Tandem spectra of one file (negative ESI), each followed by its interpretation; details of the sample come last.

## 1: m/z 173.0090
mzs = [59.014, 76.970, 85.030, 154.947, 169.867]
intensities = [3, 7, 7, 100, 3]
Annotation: The ion is C6H5O6-. Some main peaks are unassigned, so the spectrum may be mixed. The spectrum may be mixed. RT 476 s. CE 33.

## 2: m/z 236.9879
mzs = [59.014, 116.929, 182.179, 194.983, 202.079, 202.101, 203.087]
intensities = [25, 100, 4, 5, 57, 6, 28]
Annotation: Likely inorganic or metal-containing ion. A better scan would help confirm this. (p = 0.78) The spectrum may be mixed. RT 476 s. CE 33.

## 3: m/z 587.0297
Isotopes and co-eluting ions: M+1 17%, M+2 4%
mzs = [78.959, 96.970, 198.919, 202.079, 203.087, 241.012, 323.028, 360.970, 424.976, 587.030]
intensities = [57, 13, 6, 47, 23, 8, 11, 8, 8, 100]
ion = ["O3P-", "H2O4P-", "", "", "", "", "", "", "", "C15H22N2NaO17P2- precursor"]
Annotation: [M+Na-2H]- of C15H24N2O17P2; a weak lead is Uridine diphosphate glucose, O=c1nc(O)ccn1C1OC(COP(=O)(O)OP(=O)(O)OC2OC(CO)C(O)C(O)C2O)C(O)C1O or something close to it. Class: Pyrimidine nucleotides. Another ion of the same compound would help confirm this. (p = 0.66). RT 480 s. CE 33.

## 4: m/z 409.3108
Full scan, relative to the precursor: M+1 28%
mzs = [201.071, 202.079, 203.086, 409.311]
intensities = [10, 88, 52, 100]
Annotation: C28H41O2-; most likely C28H42O2 as [M-H]-. No structure assigned. RT 481 s. CE 33.

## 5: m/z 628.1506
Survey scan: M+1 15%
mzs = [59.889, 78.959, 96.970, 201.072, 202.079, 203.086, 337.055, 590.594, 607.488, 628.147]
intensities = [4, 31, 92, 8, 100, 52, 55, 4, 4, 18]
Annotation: Unknown. RT 481 s. CE 33.

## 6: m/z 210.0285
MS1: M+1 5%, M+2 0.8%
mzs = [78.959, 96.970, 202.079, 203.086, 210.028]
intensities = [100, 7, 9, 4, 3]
ion = ["O3P- metaphosphate", "H2O4P- dihydrogen phosphate", "", "", "C4H9N3O5P- precursor"]
Annotation: [M-H]- of C4H10N3O5P, probably Phosphocreatine, CN(CC(=O)O)C(=N)NP(=O)(O)O. Class: Carboxylic acids and derivatives. (p = 0.82). RT 483 s. CE 33.
Ranked candidates for C4H10N3O5P [M-H]-: Phosphocreatine, CN(CC(=O)O)C(=N)NP(=O)(O)O (82%); not listed (18%)

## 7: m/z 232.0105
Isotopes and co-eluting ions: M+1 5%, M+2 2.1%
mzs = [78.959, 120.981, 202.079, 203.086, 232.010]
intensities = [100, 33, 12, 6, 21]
ion = ["O3P- loss of C4H8N3NaO2", "", "", "", "C4H8N3NaO5P- precursor"]
Annotation: Tentatively Phosphocreatine, CN(CC(=O)O)C(=N)NP(=O)(O)O (C4H10N3O5P, [M+Na-2H]-). Class: Carboxylic acids and derivatives. Another ion of the same compound would help confirm this. (p = 0.61). RT 483 s. CE 33.

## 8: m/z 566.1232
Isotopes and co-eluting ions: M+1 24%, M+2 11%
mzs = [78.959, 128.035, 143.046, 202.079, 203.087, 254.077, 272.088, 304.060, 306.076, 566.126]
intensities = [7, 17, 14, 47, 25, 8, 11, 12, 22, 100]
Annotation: Small ions: 143.046 C5H7N2O3-, 128.035 C5H6NO3-. RT 484 s. CE 33.

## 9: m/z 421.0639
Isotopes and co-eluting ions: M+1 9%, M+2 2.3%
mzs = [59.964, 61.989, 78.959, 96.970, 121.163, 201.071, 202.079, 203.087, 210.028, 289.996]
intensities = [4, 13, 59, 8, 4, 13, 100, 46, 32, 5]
ion = ["", "", "O3P-", "H2O4P-", "", "", "", "", "C4H9N3O5P-", ""]
Annotation: Ion formula probably C8H19N6O10P2-. Another ion of the same compound would help confirm this. (p = 0.85). RT 484 s. CE 33.

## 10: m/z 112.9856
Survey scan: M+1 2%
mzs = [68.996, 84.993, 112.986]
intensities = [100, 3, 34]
ion = ["CF3- loss of CO2", "", "C2F3O2- precursor"]
Annotation: Tentatively Trifluoroacetic acid, O=C(O)C(F)(F)F (C2HF3O2, [M-H]-). Class: Carboxylic acids and derivatives. (p = 0.57). RT 485 s. CE 33.
Ranked candidates for C2HF3O2 [M-H]-: Trifluoroacetic acid, O=C(O)C(F)(F)F (57%); not listed (43%)

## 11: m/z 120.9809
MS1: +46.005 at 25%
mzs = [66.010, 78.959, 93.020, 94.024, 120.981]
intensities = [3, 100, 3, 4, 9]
ion = ["", "O3P- loss of CH2N2", "", "", "CH2N2O3P- precursor"]
Annotation: CH2N2O3P-; most likely CH3N2O3P as [M-H]-. No structure assigned. (p = 0.72). RT 485 s. CE 33.
Ranked candidates for CH3N2O3P [M-H]-: (cyanoamino)phosphonic acid, N#CNP(=O)(O)O (46%); diazomethylphosphonic acid, [N-]=[N+]=CP(=O)(O)O (6%); not listed (48%)

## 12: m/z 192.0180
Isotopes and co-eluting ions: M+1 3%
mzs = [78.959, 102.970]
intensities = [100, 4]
ion = ["O3P- loss of C4H7N3O", ""]
Annotation: C4H7N3O4P-; most likely C4H8N3O4P as [M-H]-. No structure assigned. (p = 0.97). RT 486 s. CE 33.
Ranked candidates for C4H8N3O4P [M-H]-: Phosphocreatinine, CN1CC(=O)NC1=NP(=O)(O)O (21%); not listed (79%)

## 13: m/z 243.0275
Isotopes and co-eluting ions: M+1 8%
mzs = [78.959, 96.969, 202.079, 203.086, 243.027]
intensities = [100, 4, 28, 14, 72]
ion = ["O3P- loss of C6H12O5", "H2O4P- loss of C6H10O4", "", "", "C6H12O8P- precursor"]
Annotation: C6H12O8P-; most likely C6H13O8P as [M-H]-. No structure assigned. (p = 0.86). RT 486 s. CE 33.
Ranked candidates for C6H13O8P [M-H]-: beta-fucose 1-phosphate, CC1OC(OP(=O)(O)O)C(O)C(O)C1O (8%); COC1OC(COP(=O)(O)O)C(O)C1O (6%); O=P(O)(O)OC1CC(O)C(O)C(CO)O1 (5%); O=P(O)(O)OC1C(O)C(O)CC(O)C1O (4%); O=P(O)(O)OC1C(O)CC(O)C(O)C1O (4%); not listed (73%)

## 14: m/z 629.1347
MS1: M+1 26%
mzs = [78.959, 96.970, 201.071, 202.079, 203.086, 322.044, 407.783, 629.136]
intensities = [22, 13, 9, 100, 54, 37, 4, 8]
ion = ["O3P-", "H2O4P-", "C16H9-", "", "", "C9H13N3O8P-", "", "C20H30N4O17P- precursor"]
Annotation: C20H30N4O17P-; most likely C20H31N4O17P as [M-H]-. No structure assigned. (p = 0.71). RT 489 s. CE 33.
Ranked candidates for C20H31N4O17P [M-H]-: CMP-N-glycoloyl-beta-neuraminic acid, Nc1ccn(C2OC(COP(=O)(O)OC3(C(=O)O)CC(O)C(NC(=O)CO)C(C(O)C(O)CO)O3)C(O)C2O)c(=O)n1 (39%); Nc1ccn(C2OC(COP(=O)(O)O)C(OC(=O)C3(O)CC(O)C(NC(=O)CO)C(C(O)C(O)CO)O3)C2O)c(=O)n1 (5%); Nc1ccn(C2OC(COP(=O)(O)OCC(O)C(O)C3OC(O)(C(=O)O)CC(O)C3NC(=O)CO)C(O)C2O)c(=O)n1 (4%); not listed (52%)

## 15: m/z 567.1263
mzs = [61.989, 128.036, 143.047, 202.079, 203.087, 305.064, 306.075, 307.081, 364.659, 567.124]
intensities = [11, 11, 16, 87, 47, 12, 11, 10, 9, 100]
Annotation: Small ions: 143.047 C5H7N2O3-, 128.036 C5H6NO3-. RT 489 s. CE 33.

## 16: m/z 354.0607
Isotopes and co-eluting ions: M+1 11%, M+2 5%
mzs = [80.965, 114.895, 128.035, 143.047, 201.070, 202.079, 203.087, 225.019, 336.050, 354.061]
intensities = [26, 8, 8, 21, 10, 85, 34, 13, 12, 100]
ion = ["HO3S-", "", "C5H6NO3-", "C5H7N2O3-", "C8H13N2O2S- loss of C2H3NO7", "", "", "C5H9N2O6S- loss of C5H7NO3", "C10H14N3O8S- loss of H2O", "C10H16N3O9S- precursor"]
Annotation: [M-H]- of C10H17N3O9S; a weak lead is Glutathionesulfonic acid, NC(CCC(=O)NC(CS(=O)(=O)O)C(=O)NCC(=O)O)C(=O)O or something close to it. (p = 0.66). RT 491 s. CE 33.
Ranked candidates for C10H17N3O9S [M-H]-: Glutathionesulfonic acid, NC(CCC(=O)NC(CS(=O)(=O)O)C(=O)NCC(=O)O)C(=O)O (66%); not listed (34%)

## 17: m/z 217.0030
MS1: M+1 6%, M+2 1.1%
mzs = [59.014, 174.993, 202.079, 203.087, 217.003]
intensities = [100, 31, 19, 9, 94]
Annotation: Neutral losses: C2H2O to 174.993. Small ions: 59.014 C2H3O2-. Ranked ion formulas (unconfirmed): C4H11O6P2- 0.13. RT 495 s. CE 33.

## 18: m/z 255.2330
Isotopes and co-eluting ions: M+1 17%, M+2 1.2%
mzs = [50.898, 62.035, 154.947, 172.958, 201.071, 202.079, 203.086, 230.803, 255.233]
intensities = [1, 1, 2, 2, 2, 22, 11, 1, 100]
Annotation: C16H31O2-; most likely C16H32O2 as [M-H]-. No structure assigned. RT 495 s. CE 33.

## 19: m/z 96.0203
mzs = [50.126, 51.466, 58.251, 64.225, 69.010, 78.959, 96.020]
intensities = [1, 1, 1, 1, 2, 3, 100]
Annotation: C3H2N3O-; most likely C3H3N3O as [M-H]-. No structure assigned. RT 495 s. CE 33.

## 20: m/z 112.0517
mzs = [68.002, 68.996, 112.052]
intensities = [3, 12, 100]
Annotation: Ion formula probably C4H6N3O-. A better scan would help confirm this. RT 496 s. CE 33.

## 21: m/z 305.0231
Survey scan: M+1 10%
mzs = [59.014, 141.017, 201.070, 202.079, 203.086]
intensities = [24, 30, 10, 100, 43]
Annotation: Probably not a sample metabolite as such: salt cluster ion, C8H12O8Na3-. A better scan would help confirm this. (p = 0.95). RT 497 s. CE 33.

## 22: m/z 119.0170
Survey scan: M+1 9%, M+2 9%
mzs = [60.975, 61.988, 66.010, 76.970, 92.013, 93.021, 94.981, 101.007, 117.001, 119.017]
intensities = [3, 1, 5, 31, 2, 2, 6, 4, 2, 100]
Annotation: Likely inorganic or metal-containing ion. (p = 0.80). RT 498 s. CE 33.

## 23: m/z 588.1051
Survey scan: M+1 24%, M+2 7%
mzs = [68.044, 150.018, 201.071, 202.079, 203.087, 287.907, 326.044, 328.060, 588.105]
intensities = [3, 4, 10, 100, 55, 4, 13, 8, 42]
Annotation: Ranked ion formulas (unconfirmed): C20H30NO15S2- 0.41. RT 499 s. CE 33.

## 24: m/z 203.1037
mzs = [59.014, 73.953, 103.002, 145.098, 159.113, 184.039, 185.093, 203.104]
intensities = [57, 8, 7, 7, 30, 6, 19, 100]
ion = ["C2H3O2- loss of C6H12N2O2", "", "", "C6H13N2O2- loss of C2H2O2", "C7H15N2O2- loss of CO2", "", "C8H13N2O3- loss of H2O", ""]
Annotation: C8H15N2O4-; most likely C8H16N2O4 as [M-H]-. No structure assigned. Class: Carboxylic acids and derivatives. (p = 0.74) The spectrum may be mixed. RT 505 s. CE 33.
Ranked candidates for C8H16N2O4 [M-H]-: CML - carboxymethyl lysine, NC(CCCCNCC(=O)O)C(=O)O (16%); 2-[4-(carboxymethylamino)butylamino]acetic acid, O=C(O)CNCCCCNCC(=O)O (4%); 2-(4-aminobutylamino)butanedioic acid, NCCCCNC(CC(=O)O)C(=O)O (4%); not listed (76%)

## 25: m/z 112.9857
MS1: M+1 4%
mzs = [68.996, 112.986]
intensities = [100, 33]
ion = ["CF3- loss of CO2", "C2F3O2- precursor"]
Annotation: Tentatively Trifluoroacetic acid, O=C(O)C(F)(F)F (C2HF3O2, [M-H]-). Class: Carboxylic acids and derivatives. (p = 0.57). RT 507 s. CE 33.
Ranked candidates for C2HF3O2 [M-H]-: Trifluoroacetic acid, O=C(O)C(F)(F)F (57%); not listed (43%)

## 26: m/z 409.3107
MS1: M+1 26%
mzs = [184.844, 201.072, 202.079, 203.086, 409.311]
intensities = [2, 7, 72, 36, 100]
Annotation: Ion formula probably C28H41O2-. RT 508 s. CE 33.

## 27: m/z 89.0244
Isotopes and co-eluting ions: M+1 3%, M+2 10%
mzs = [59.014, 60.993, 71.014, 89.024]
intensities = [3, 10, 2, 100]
ion = ["C2H3O2- loss of CH2O", "CHO3- loss of C2H4", "C3H3O2- loss of H2O", "C3H5O3- precursor"]
Annotation: [M-H]- of C3H6O3; probably Dihydroxyacetone, O=C(CO)CO or a near isomer. (p = 0.72). RT 513 s. CE 33.
Ranked candidates for C3H6O3 [M-H]-: Dihydroxyacetone, O=C(CO)CO (34%); Lactic acid, CC(O)C(=O)O (15%); 3-hydroxypropionic acid, O=C(O)CCO (7%); not listed (44%)

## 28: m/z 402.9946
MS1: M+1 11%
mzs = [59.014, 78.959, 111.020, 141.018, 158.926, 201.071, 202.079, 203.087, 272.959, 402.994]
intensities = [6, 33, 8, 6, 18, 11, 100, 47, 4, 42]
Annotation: The ion is C9H13N2O12P2-. Some main peaks are unassigned, so the spectrum may be mixed. RT 514 s. CE 33.

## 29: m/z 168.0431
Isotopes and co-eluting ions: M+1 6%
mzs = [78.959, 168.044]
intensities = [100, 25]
ion = ["O3P- loss of C4H11NO", "C4H11NO4P- precursor"]
Annotation: C4H11NO4P-; most likely C4H12NO4P as [M-H]-. No structure assigned. Class: Organic phosphoric acids and derivatives. A better scan would help confirm this. (p = 0.86). RT 516 s. CE 33.
Ranked candidates for C4H12NO4P [M-H]-: Demanyl phosphate, CN(C)CCOP(=O)(O)O (35%); 3-aminobutan-2-yl dihydrogen phosphate, CC(N)C(C)OP(=O)(O)O (7%); not listed (58%)

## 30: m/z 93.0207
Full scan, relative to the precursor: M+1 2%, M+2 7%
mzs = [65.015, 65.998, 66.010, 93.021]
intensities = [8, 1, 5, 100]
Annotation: C3HN4-; most likely C3H2N4 as [M-H]-. No structure assigned. RT 517 s. CE 33.

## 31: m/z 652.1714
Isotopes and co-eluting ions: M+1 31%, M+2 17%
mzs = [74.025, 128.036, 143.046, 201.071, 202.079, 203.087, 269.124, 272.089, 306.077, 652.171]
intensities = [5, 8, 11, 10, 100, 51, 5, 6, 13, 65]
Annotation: Small ions: 143.046 C5H7N2O3-, 128.036 C5H6NO3-. RT 520 s. CE 33.

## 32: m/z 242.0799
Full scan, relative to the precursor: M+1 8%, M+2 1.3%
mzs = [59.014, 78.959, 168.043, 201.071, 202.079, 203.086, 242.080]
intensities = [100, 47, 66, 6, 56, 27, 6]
ion = ["C2H3O2- loss of C5H14NO4P", "O3P- loss of C7H17NO3", "C4H11NO4P- loss of C3H6O2", "", "", "", "C7H17NO6P- precursor"]
Annotation: Ion formula probably C7H17NO6P-. (p = 0.85). RT 522 s. CE 33.

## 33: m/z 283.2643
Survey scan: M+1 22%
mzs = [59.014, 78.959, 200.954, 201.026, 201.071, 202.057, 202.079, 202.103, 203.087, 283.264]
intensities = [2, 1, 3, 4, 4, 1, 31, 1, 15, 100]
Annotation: C18H35O2-; most likely C18H36O2 as [M-H]-. No structure assigned. RT 523 s. CE 33.

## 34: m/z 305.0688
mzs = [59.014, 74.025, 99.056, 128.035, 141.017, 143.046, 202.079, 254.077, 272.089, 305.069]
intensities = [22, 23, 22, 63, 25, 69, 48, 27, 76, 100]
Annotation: Likely multiply charged ion. Another ion of the same compound would help confirm this. (p = 0.90). RT 526 s. CE 33.

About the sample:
MS platform: Thermo Orbitrap Exploris 120
Run type: pooled QC
This injection: material: Colon; chromatography: HILIC; ACQUITY UPLC BEH Amide (150 x 2.1 mm, 1.7 μm)
Data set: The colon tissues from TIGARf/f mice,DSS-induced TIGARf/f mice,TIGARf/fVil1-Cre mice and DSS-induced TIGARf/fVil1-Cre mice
